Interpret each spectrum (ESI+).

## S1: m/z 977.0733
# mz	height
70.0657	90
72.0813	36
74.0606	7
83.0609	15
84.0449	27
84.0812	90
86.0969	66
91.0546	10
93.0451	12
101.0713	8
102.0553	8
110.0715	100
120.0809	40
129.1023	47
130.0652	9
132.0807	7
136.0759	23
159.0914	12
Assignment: By mass alone: 159.0914 C10H11N2+, 132.0807 C9H10N+, 130.0652 C9H8N+, 120.0809 C8H10N+, 110.0715 C5H8N3+, 102.0553 C4H8NO2+, 101.0713 C4H9N2O+, 93.0451 C5H5N2+, 91.0546 C7H7+, 86.0969 C5H12N+, 84.0812 C5H10N+, 84.0449 C4H6NO+, 83.0609 C4H7N2+, 74.0606 C3H8NO+, 72.0813 C4H10N+, 70.0657 C4H8N+. Possible markers: 120.0809 (phenylalanine immonium), 110.0715 (histidine immonium), 86.0969 (leucine or isoleucine immonium). Formula: undetermined. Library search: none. Retention time: 2.4 min.

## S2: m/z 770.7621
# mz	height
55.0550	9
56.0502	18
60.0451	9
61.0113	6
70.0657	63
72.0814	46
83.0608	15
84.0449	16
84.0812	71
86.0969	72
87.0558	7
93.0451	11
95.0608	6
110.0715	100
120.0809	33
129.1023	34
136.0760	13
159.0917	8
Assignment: By mass alone: 159.0917 C10H11N2+, 120.0809 C8H10N+, 110.0715 C5H8N3+, 95.0608 C5H7N2+, 93.0451 C5H5N2+, 87.0558 C3H7N2O+, 86.0969 C5H12N+, 84.0812 C5H10N+, 84.0449 C4H6NO+, 83.0608 C4H7N2+, 72.0814 C4H10N+, 70.0657 C4H8N+, 60.0451 C2H6NO+, 56.0502 C3H6N+, 55.0550 C4H7+. Possible markers: 120.0809 (phenylalanine immonium), 110.0715 (histidine immonium), 86.0969 (leucine or isoleucine immonium). Formula: undetermined. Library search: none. Retention time: 2.5 min.

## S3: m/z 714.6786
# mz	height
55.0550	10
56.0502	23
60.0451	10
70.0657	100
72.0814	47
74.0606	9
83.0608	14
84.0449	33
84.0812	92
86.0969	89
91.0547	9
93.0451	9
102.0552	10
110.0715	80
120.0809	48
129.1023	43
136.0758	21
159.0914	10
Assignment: By mass alone: 159.0914 C10H11N2+, 120.0809 C8H10N+, 110.0715 C5H8N3+, 102.0552 C4H8NO2+, 93.0451 C5H5N2+, 91.0547 C7H7+, 86.0969 C5H12N+, 84.0812 C5H10N+, 84.0449 C4H6NO+, 83.0608 C4H7N2+, 74.0606 C3H8NO+, 72.0814 C4H10N+, 70.0657 C4H8N+, 60.0451 C2H6NO+, 56.0502 C3H6N+, 55.0550 C4H7+. Possible markers: 120.0809 (phenylalanine immonium), 110.0715 (histidine immonium), 86.0969 (leucine or isoleucine immonium). Formula: undetermined. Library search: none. Retention time: 2.5 min.

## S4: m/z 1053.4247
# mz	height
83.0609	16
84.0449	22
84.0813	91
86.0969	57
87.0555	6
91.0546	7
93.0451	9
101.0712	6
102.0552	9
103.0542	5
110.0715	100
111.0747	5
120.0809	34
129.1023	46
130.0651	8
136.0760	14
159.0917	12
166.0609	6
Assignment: By mass alone: 159.0917 C10H11N2+, 130.0651 C9H8N+, 120.0809 C8H10N+, 110.0715 C5H8N3+, 103.0542 C8H7+, 102.0552 C4H8NO2+, 101.0712 C4H9N2O+, 93.0451 C5H5N2+, 91.0546 C7H7+, 87.0555 C3H7N2O+, 86.0969 C5H12N+, 84.0813 C5H10N+, 84.0449 C4H6NO+, 83.0609 C4H7N2+. Possible markers: 120.0809 (phenylalanine immonium), 110.0715 (histidine immonium), 86.0969 (leucine or isoleucine immonium). Formula: undetermined. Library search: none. Retention time: 2.5 min.

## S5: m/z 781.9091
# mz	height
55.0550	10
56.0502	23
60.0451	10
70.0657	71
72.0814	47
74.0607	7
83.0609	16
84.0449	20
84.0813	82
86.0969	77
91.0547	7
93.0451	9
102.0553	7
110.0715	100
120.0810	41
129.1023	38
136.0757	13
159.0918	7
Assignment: By mass alone: 159.0918 C10H11N2+, 120.0810 C8H10N+, 110.0715 C5H8N3+, 102.0553 C4H8NO2+, 93.0451 C5H5N2+, 91.0547 C7H7+, 86.0969 C5H12N+, 84.0813 C5H10N+, 84.0449 C4H6NO+, 83.0609 C4H7N2+, 74.0607 C3H8NO+, 72.0814 C4H10N+, 70.0657 C4H8N+, 60.0451 C2H6NO+, 56.0502 C3H6N+, 55.0550 C4H7+. Possible markers: 120.0810 (phenylalanine immonium), 110.0715 (histidine immonium), 86.0969 (leucine or isoleucine immonium). Formula: undetermined. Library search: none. Retention time: 2.5 min.

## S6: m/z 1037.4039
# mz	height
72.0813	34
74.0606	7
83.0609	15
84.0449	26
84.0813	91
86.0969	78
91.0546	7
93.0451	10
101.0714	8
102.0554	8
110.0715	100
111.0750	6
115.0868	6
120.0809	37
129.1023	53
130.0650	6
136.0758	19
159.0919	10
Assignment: By mass alone: 159.0919 C10H11N2+, 130.0650 C9H8N+, 120.0809 C8H10N+, 115.0868 C5H11N2O+, 110.0715 C5H8N3+, 102.0554 C4H8NO2+, 101.0714 C4H9N2O+, 93.0451 C5H5N2+, 91.0546 C7H7+, 86.0969 C5H12N+, 84.0813 C5H10N+, 84.0449 C4H6NO+, 83.0609 C4H7N2+, 74.0606 C3H8NO+, 72.0813 C4H10N+. Possible markers: 120.0809 (phenylalanine immonium), 110.0715 (histidine immonium), 86.0969 (leucine or isoleucine immonium). Formula: undetermined. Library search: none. Retention time: 2.5 min.

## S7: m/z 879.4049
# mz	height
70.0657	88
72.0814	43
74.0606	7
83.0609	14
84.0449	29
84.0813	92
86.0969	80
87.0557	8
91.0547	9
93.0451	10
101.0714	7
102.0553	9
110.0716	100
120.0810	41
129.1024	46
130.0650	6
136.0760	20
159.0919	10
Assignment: By mass alone: 159.0919 C10H11N2+, 130.0650 C9H8N+, 120.0810 C8H10N+, 102.0553 C4H8NO2+, 101.0714 C4H9N2O+, 93.0451 C5H5N2+, 91.0547 C7H7+, 87.0557 C3H7N2O+, 86.0969 C5H12N+, 84.0813 C5H10N+, 84.0449 C4H6NO+, 83.0609 C4H7N2+, 74.0606 C3H8NO+, 72.0814 C4H10N+, 70.0657 C4H8N+. Possible markers: 120.0810 (phenylalanine immonium), 86.0969 (leucine or isoleucine immonium), 84.0813 (lysine or pipecolate immonium). Formula: undetermined. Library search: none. Retention time: 2.5 min.

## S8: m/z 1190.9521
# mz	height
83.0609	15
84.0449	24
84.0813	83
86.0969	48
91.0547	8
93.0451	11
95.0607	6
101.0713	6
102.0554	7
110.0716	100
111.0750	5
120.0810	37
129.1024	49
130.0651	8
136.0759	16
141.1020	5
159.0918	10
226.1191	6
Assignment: By mass alone: 159.0918 C10H11N2+, 130.0651 C9H8N+, 120.0810 C8H10N+, 102.0554 C4H8NO2+, 101.0713 C4H9N2O+, 95.0607 C5H7N2+, 93.0451 C5H5N2+, 91.0547 C7H7+, 86.0969 C5H12N+, 84.0813 C5H10N+, 84.0449 C4H6NO+, 83.0609 C4H7N2+. Possible markers: 120.0810 (phenylalanine immonium), 86.0969 (leucine or isoleucine immonium), 84.0813 (lysine or pipecolate immonium). Formula: undetermined. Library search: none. Retention time: 2.5 min.

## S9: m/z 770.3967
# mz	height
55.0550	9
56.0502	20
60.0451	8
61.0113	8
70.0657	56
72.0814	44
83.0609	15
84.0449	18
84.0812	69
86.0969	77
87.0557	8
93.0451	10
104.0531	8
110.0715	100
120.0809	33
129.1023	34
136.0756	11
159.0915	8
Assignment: By mass alone: 159.0915 C10H11N2+, 120.0809 C8H10N+, 110.0715 C5H8N3+, 93.0451 C5H5N2+, 87.0557 C3H7N2O+, 86.0969 C5H12N+, 84.0812 C5H10N+, 84.0449 C4H6NO+, 83.0609 C4H7N2+, 72.0814 C4H10N+, 70.0657 C4H8N+, 60.0451 C2H6NO+, 56.0502 C3H6N+, 55.0550 C4H7+. Possible markers: 120.0809 (phenylalanine immonium), 110.0715 (histidine immonium), 86.0969 (leucine or isoleucine immonium). Formula: undetermined. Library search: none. Retention time: 2.5 min.

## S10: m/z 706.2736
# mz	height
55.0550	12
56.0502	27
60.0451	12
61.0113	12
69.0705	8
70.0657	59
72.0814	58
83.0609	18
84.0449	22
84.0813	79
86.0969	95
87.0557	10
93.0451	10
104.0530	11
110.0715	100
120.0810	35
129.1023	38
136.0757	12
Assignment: By mass alone: 120.0810 C8H10N+, 110.0715 C5H8N3+, 93.0451 C5H5N2+, 87.0557 C3H7N2O+, 86.0969 C5H12N+, 84.0813 C5H10N+, 84.0449 C4H6NO+, 83.0609 C4H7N2+, 72.0814 C4H10N+, 70.0657 C4H8N+, 69.0705 C5H9+, 60.0451 C2H6NO+, 56.0502 C3H6N+, 55.0550 C4H7+. Possible markers: 120.0810 (phenylalanine immonium), 110.0715 (histidine immonium), 86.0969 (leucine or isoleucine immonium). Formula: undetermined. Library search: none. Retention time: 2.5 min.

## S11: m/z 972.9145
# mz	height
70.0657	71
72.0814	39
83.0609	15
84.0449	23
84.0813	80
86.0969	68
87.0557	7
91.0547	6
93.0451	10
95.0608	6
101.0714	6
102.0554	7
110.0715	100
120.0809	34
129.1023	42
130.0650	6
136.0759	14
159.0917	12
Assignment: By mass alone: 159.0917 C10H11N2+, 130.0650 C9H8N+, 120.0809 C8H10N+, 110.0715 C5H8N3+, 102.0554 C4H8NO2+, 101.0714 C4H9N2O+, 95.0608 C5H7N2+, 93.0451 C5H5N2+, 91.0547 C7H7+, 87.0557 C3H7N2O+, 86.0969 C5H12N+, 84.0813 C5H10N+, 84.0449 C4H6NO+, 83.0609 C4H7N2+, 72.0814 C4H10N+, 70.0657 C4H8N+. Possible markers: 120.0809 (phenylalanine immonium), 110.0715 (histidine immonium), 86.0969 (leucine or isoleucine immonium). Formula: undetermined. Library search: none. Retention time: 2.5 min.

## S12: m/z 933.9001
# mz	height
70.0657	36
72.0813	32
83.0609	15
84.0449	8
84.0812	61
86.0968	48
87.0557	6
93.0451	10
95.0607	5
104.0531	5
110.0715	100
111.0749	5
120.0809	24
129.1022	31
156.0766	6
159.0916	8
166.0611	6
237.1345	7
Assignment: By mass alone: 159.0916 C10H11N2+, 156.0766 C6H10N3O2+, 120.0809 C8H10N+, 110.0715 C5H8N3+, 93.0451 C5H5N2+, 87.0557 C3H7N2O+, 86.0968 C5H12N+, 84.0812 C5H10N+, 84.0449 C4H6NO+, 83.0609 C4H7N2+, 72.0813 C4H10N+, 70.0657 C4H8N+. Possible markers: 120.0809 (phenylalanine immonium), 110.0715 (histidine immonium), 86.0968 (leucine or isoleucine immonium). Formula: undetermined. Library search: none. Retention time: 2.5 min.

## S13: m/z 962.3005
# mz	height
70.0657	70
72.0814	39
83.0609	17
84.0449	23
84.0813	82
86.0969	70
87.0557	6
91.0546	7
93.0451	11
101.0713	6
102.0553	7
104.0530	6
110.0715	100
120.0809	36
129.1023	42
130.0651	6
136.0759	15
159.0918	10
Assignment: By mass alone: 159.0918 C10H11N2+, 130.0651 C9H8N+, 120.0809 C8H10N+, 110.0715 C5H8N3+, 102.0553 C4H8NO2+, 101.0713 C4H9N2O+, 93.0451 C5H5N2+, 91.0546 C7H7+, 87.0557 C3H7N2O+, 86.0969 C5H12N+, 84.0813 C5H10N+, 84.0449 C4H6NO+, 83.0609 C4H7N2+, 72.0814 C4H10N+, 70.0657 C4H8N+. Possible markers: 120.0809 (phenylalanine immonium), 110.0715 (histidine immonium), 86.0969 (leucine or isoleucine immonium). Formula: undetermined. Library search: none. Retention time: 2.5 min.

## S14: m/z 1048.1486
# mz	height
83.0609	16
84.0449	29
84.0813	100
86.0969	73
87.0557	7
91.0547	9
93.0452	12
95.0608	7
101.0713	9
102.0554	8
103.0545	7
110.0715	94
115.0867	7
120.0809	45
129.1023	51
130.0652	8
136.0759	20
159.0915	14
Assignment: By mass alone: 159.0915 C10H11N2+, 130.0652 C9H8N+, 120.0809 C8H10N+, 115.0867 C5H11N2O+, 110.0715 C5H8N3+, 103.0545 C8H7+, 102.0554 C4H8NO2+, 101.0713 C4H9N2O+, 95.0608 C5H7N2+, 93.0452 C5H5N2+, 91.0547 C7H7+, 87.0557 C3H7N2O+, 86.0969 C5H12N+, 84.0813 C5H10N+, 84.0449 C4H6NO+, 83.0609 C4H7N2+. Possible markers: 120.0809 (phenylalanine immonium), 110.0715 (histidine immonium), 86.0969 (leucine or isoleucine immonium). Formula: undetermined. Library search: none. Retention time: 2.5 min.

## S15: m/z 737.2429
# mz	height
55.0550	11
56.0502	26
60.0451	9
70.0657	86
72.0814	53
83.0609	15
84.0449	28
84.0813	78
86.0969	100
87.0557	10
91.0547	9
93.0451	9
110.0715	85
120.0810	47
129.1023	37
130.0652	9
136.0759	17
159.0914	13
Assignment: By mass alone: 159.0914 C10H11N2+, 130.0652 C9H8N+, 120.0810 C8H10N+, 110.0715 C5H8N3+, 93.0451 C5H5N2+, 91.0547 C7H7+, 87.0557 C3H7N2O+, 86.0969 C5H12N+, 84.0813 C5H10N+, 84.0449 C4H6NO+, 83.0609 C4H7N2+, 72.0814 C4H10N+, 70.0657 C4H8N+, 60.0451 C2H6NO+, 56.0502 C3H6N+, 55.0550 C4H7+. Possible markers: 120.0810 (phenylalanine immonium), 110.0715 (histidine immonium), 86.0969 (leucine or isoleucine immonium). Formula: undetermined. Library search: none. Retention time: 2.5 min.

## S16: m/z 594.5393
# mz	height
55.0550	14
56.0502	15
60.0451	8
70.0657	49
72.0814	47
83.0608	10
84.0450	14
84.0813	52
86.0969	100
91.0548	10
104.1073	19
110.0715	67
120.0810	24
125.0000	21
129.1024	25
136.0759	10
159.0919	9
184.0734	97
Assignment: By mass alone: 159.0919 C10H11N2+, 120.0810 C8H10N+, 110.0715 C5H8N3+, 104.1073 C5H14NO+, 91.0548 C7H7+, 86.0969 C5H12N+, 84.0813 C5H10N+, 84.0450 C4H6NO+, 83.0608 C4H7N2+, 72.0814 C4H10N+, 70.0657 C4H8N+, 60.0451 C2H6NO+, 56.0502 C3H6N+, 55.0550 C4H7+. Possible markers: 120.0810 (phenylalanine immonium), 110.0715 (histidine immonium), 104.1073 (choline). Formula: undetermined. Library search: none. Retention time: 2.5 min.

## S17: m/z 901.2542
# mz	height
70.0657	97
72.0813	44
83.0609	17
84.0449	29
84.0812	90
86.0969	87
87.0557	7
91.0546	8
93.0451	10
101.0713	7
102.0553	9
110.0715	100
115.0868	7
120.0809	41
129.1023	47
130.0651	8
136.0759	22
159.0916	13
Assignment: By mass alone: 159.0916 C10H11N2+, 130.0651 C9H8N+, 120.0809 C8H10N+, 115.0868 C5H11N2O+, 110.0715 C5H8N3+, 102.0553 C4H8NO2+, 101.0713 C4H9N2O+, 93.0451 C5H5N2+, 91.0546 C7H7+, 87.0557 C3H7N2O+, 86.0969 C5H12N+, 84.0812 C5H10N+, 84.0449 C4H6NO+, 83.0609 C4H7N2+, 72.0813 C4H10N+, 70.0657 C4H8N+. Possible markers: 120.0809 (phenylalanine immonium), 110.0715 (histidine immonium), 86.0969 (leucine or isoleucine immonium). Formula: undetermined. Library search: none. Retention time: 2.5 min.

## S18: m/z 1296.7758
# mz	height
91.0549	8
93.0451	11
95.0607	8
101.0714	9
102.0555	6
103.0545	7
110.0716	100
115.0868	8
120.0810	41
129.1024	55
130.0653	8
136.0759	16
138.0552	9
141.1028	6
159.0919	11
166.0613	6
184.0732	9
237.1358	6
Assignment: By mass alone: 159.0919 C10H11N2+, 141.1028 C7H13N2O+, 130.0653 C9H8N+, 120.0810 C8H10N+, 115.0868 C5H11N2O+, 103.0545 C8H7+, 102.0555 C4H8NO2+, 101.0714 C4H9N2O+, 95.0607 C5H7N2+, 93.0451 C5H5N2+, 91.0549 C7H7+. Possible markers: 120.0810 (phenylalanine immonium). Formula: undetermined. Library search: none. Retention time: 2.5 min.

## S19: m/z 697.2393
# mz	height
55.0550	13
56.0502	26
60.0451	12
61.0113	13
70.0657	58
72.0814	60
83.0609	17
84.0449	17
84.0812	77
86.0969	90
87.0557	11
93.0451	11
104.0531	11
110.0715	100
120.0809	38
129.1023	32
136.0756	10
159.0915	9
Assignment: By mass alone: 159.0915 C10H11N2+, 120.0809 C8H10N+, 110.0715 C5H8N3+, 93.0451 C5H5N2+, 87.0557 C3H7N2O+, 86.0969 C5H12N+, 84.0812 C5H10N+, 84.0449 C4H6NO+, 83.0609 C4H7N2+, 72.0814 C4H10N+, 70.0657 C4H8N+, 60.0451 C2H6NO+, 56.0502 C3H6N+, 55.0550 C4H7+. Possible markers: 120.0809 (phenylalanine immonium), 110.0715 (histidine immonium), 86.0969 (leucine or isoleucine immonium). Formula: undetermined. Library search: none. Retention time: 2.6 min.

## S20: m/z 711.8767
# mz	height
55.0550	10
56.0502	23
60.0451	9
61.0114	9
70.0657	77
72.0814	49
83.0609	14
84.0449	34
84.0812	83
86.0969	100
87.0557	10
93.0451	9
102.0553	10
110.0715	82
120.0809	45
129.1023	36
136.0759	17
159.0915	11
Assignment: By mass alone: 159.0915 C10H11N2+, 120.0809 C8H10N+, 110.0715 C5H8N3+, 102.0553 C4H8NO2+, 93.0451 C5H5N2+, 87.0557 C3H7N2O+, 86.0969 C5H12N+, 84.0812 C5H10N+, 84.0449 C4H6NO+, 83.0609 C4H7N2+, 72.0814 C4H10N+, 70.0657 C4H8N+, 60.0451 C2H6NO+, 56.0502 C3H6N+, 55.0550 C4H7+. Possible markers: 120.0809 (phenylalanine immonium), 110.0715 (histidine immonium), 84.0812 (lysine or pipecolate immonium). Formula: undetermined. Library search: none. Retention time: 2.6 min.

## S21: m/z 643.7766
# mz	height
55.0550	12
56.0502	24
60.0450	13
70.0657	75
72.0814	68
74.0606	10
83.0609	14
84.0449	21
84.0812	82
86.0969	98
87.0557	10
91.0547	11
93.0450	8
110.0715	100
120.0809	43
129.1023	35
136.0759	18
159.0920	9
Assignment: By mass alone: 159.0920 C10H11N2+, 120.0809 C8H10N+, 110.0715 C5H8N3+, 93.0450 C5H5N2+, 91.0547 C7H7+, 87.0557 C3H7N2O+, 86.0969 C5H12N+, 84.0812 C5H10N+, 84.0449 C4H6NO+, 83.0609 C4H7N2+, 74.0606 C3H8NO+, 72.0814 C4H10N+, 70.0657 C4H8N+, 60.0450 C2H6NO+, 56.0502 C3H6N+, 55.0550 C4H7+. Possible markers: 120.0809 (phenylalanine immonium), 110.0715 (histidine immonium), 86.0969 (leucine or isoleucine immonium). Formula: undetermined. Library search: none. Retention time: 2.6 min.

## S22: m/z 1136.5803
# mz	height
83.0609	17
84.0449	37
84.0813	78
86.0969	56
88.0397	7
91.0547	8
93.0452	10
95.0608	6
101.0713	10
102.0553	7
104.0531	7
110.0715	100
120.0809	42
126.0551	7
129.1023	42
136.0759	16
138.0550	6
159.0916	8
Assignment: By mass alone: 159.0916 C10H11N2+, 120.0809 C8H10N+, 110.0715 C5H8N3+, 102.0553 C4H8NO2+, 101.0713 C4H9N2O+, 95.0608 C5H7N2+, 93.0452 C5H5N2+, 91.0547 C7H7+, 88.0397 C3H6NO2+, 86.0969 C5H12N+, 84.0813 C5H10N+, 84.0449 C4H6NO+, 83.0609 C4H7N2+. Possible markers: 120.0809 (phenylalanine immonium), 110.0715 (histidine immonium), 86.0969 (leucine or isoleucine immonium). Formula: undetermined. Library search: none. Retention time: 2.6 min.

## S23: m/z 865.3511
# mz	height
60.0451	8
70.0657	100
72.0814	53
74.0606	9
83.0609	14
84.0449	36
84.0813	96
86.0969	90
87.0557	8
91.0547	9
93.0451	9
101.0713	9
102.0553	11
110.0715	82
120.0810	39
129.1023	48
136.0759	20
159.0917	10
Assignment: By mass alone: 159.0917 C10H11N2+, 120.0810 C8H10N+, 110.0715 C5H8N3+, 102.0553 C4H8NO2+, 101.0713 C4H9N2O+, 93.0451 C5H5N2+, 91.0547 C7H7+, 87.0557 C3H7N2O+, 86.0969 C5H12N+, 84.0813 C5H10N+, 84.0449 C4H6NO+, 83.0609 C4H7N2+, 74.0606 C3H8NO+, 72.0814 C4H10N+, 70.0657 C4H8N+, 60.0451 C2H6NO+. Possible markers: 120.0810 (phenylalanine immonium), 110.0715 (histidine immonium), 84.0813 (lysine or pipecolate immonium). Formula: undetermined. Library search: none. Retention time: 2.6 min.

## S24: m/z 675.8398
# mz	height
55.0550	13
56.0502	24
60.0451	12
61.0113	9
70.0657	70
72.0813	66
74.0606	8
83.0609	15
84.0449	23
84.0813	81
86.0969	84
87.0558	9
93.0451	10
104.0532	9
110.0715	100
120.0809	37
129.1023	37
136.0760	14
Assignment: By mass alone: 120.0809 C8H10N+, 110.0715 C5H8N3+, 93.0451 C5H5N2+, 87.0558 C3H7N2O+, 86.0969 C5H12N+, 84.0813 C5H10N+, 84.0449 C4H6NO+, 83.0609 C4H7N2+, 74.0606 C3H8NO+, 72.0813 C4H10N+, 70.0657 C4H8N+, 60.0451 C2H6NO+, 56.0502 C3H6N+, 55.0550 C4H7+. Possible markers: 120.0809 (phenylalanine immonium), 110.0715 (histidine immonium), 84.0813 (lysine or pipecolate immonium). Formula: undetermined. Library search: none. Retention time: 2.6 min.

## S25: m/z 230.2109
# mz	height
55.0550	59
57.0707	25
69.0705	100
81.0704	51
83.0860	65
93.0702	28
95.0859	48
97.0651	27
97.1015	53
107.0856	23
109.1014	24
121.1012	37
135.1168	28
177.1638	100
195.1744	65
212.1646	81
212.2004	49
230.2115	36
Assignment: Ion C13H28NO2+, likely [M+H]+ of C13H27NO2; structure open. Class: Fatty Acyls. Retention time: 2.6 min.
Candidates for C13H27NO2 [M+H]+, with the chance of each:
NC(=O)CCCCCCCCCCCCO (in silico) 0.07
13-amino-tridecanoic acid, NCCCCCCCCCCCCC(=O)O 0.05
12-aminotridecanoic acid, CC(N)CCCCCCCCCCC(=O)O 0.05
not listed 0.83
Annotated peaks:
55.0550 C4H7+
57.0707 C4H9+
69.0705 C5H9+
81.0704 C6H9+
83.0860 C6H11+
93.0702 C7H9+
95.0859 C7H11+
97.0651 C6H9O+
97.1015 C7H13+
107.0856 C8H11+
109.1014 C8H13+
121.1012 C9H13+
135.1168 C10H15+
177.1638 C13H21+
195.1744 C13H23O+
212.2004 C13H26NO+
230.2115 precursor

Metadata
Source: Golden Syrian hamster
MS platform: Q Exactive Plus
Health: uninfected
Treatment: no antibiotics
Material: spleen
Method: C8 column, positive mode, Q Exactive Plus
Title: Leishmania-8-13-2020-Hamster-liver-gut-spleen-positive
